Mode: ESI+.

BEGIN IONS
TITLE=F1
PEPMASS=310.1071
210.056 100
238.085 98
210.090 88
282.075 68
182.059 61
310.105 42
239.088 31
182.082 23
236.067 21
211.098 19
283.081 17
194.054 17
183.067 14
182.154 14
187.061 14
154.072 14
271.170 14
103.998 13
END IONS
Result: Mass differences fit C2H4 to 282.075. C18H16NO4+; most likely C18H15NO4 as [M+H]+. No structure assigned. Eluted at 209 s.
Ranked candidates for C18H15NO4 [M+H]+: ethyl 4-(1,3-dioxo-4H-isoquinolin-2-yl)benzoate, CCOC(=O)c1ccc(N2C(=O)Cc3ccccc3C2=O)cc1 (0.16) | CCOC(=O)c1cnc2c(ccc3cc4c(cc32)OCCO4)c1 (0.03) | none of these (0.81)

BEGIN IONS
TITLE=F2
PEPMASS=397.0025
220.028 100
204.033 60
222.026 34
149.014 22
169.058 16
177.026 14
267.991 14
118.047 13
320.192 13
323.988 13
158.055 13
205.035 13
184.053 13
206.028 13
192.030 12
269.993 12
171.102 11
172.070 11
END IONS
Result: Formula: undetermined. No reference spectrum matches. Eluted at 294 s.

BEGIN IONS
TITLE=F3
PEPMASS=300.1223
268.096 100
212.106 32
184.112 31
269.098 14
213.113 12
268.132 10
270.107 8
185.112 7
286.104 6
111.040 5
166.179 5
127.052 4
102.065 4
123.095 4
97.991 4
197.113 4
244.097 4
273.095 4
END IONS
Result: Mass differences fit CH4O to 268.096. The ion is C17H18NO4+. A better scan would help confirm this. Eluted at 334 s.

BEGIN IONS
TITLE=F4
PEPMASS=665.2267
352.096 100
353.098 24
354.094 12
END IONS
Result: Tentative composition C36H38KN2O8+. Another ion of the same compound would help confirm this. Eluted at 362 s.

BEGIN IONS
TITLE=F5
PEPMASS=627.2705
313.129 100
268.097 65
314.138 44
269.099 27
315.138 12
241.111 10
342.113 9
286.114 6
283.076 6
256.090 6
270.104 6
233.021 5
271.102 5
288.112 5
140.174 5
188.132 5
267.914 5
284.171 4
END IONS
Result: Tentative composition C36H39N2O8+. Eluted at 362 s.
Ranked candidates for C36H38N2O8 [M+H]+: CCOC(=O)C(C1=NCCCCC1)=C(O)c1ccccc1C(=O)N1CCCCC=C1C(C(=O)OCC)=C1OC(=O)c2ccccc21 (0.14) | CCOC(=O)C(C1=CCCCCN1C(=O)c1ccccc1C(=O)C(C(=O)OCC)C1=NCCCCC1)=C1OC(=O)c2ccccc21 (0.10) | none of these (0.76)

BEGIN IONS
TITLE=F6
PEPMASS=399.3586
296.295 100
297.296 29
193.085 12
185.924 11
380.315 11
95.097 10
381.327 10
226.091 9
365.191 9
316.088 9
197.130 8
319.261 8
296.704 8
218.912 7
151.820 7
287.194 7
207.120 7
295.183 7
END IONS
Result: C23H47N2O3+; most likely C23H46N2O3 as [M+H]+. No structure assigned. Likely class: Carboxylic acids and derivatives. Eluted at 405 s.
Ranked candidates for C23H46N2O3 [M+H]+: pendecamaine, CCCCCCCCCCCCCCCC(=O)NCCC[N+](C)(C)CC(=O)[O-] (0.49) | none of these (0.51)

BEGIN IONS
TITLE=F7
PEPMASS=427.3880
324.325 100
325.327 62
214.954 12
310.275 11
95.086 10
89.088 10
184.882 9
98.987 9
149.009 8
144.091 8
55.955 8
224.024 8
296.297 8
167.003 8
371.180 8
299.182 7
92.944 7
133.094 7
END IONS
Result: Tentative composition C25H51N2O3+. Eluted at 446 s.
Ranked candidates for C25H50N2O3 [M+H]+: carboxymethyl-dimethyl-[3-(octadecanoylamino)propyl]azanium, CCCCCCCCCCCCCCCCCC(=O)NCCC[N+](C)(C)CC(=O)[O-] (0.29) | CC(C)CCCCCCCCCCCCCCC(=O)NCCC[N+](C)(C)CC(=O)[O-] (0.04) | none of these (0.67)

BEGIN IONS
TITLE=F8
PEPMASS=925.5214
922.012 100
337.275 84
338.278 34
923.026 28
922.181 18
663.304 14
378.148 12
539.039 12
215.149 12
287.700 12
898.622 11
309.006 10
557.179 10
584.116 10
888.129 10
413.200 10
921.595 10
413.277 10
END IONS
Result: Tentative composition C45H83O15P2+. A better scan would help confirm this. Some main peaks are unassigned, so the spectrum may be mixed. Eluted at 478 s.

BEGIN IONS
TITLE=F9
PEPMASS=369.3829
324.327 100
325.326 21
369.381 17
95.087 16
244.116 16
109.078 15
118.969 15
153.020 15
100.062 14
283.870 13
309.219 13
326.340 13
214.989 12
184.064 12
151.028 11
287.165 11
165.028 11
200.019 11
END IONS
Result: Tentative composition C23H49N2O+. A better scan would help confirm this. Eluted at 505 s.

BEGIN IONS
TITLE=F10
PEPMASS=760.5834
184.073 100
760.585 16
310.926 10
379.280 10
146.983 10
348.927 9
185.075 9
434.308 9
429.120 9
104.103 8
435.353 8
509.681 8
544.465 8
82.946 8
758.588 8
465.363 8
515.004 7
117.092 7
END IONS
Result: Probably PC 34:1, C42H82NO8P, as [M+H]+. Eluted at 521 s.

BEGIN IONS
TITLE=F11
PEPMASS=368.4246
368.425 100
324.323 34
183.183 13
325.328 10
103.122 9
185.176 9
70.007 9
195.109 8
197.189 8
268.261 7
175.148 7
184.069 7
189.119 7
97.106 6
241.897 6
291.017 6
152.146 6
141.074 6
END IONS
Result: Tentative composition C25H54N+. Eluted at 586 s.

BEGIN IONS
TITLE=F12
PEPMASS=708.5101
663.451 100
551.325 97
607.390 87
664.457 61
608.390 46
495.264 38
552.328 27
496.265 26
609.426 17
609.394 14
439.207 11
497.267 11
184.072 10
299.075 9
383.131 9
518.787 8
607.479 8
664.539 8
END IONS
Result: Mass differences fit C2H7N to 663.451. Formula candidates: C37H76NO7P2+, score 0.12. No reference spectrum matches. Eluted at 595 s.

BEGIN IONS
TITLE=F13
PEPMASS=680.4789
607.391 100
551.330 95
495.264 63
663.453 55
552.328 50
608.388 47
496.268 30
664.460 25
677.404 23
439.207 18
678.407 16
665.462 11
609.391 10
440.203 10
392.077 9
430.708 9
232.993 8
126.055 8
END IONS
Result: Mass differences fit NH3 to 663.453. Tentative composition C42H67NO4P+. Eluted at 596 s.

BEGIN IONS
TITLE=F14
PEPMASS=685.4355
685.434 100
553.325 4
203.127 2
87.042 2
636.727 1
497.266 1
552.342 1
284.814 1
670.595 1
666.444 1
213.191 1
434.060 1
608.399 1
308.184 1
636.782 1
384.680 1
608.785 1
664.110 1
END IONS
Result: Tentative composition C42H63NaO4P+. Another ion of the same compound would help confirm this. Eluted at 597 s.

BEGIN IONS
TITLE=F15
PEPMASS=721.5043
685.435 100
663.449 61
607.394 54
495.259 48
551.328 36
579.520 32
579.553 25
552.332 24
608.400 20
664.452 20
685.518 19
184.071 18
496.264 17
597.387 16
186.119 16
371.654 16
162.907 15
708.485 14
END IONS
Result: Tentative composition C44H70N2O4P+. Another ion of the same compound would help confirm this. Eluted at 598 s.

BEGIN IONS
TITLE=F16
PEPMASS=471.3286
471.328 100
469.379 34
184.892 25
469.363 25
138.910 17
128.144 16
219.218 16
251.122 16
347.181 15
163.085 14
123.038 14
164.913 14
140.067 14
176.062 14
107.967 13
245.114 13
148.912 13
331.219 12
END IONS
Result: Formula: undetermined. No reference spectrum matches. Eluted at 637 s.

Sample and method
Instrument: maXis
Run type: pooled QC
Method: C18 reverse phase, ESI positive, maXis impact HD
Project: GF vs. SPF Mouse Duodenum
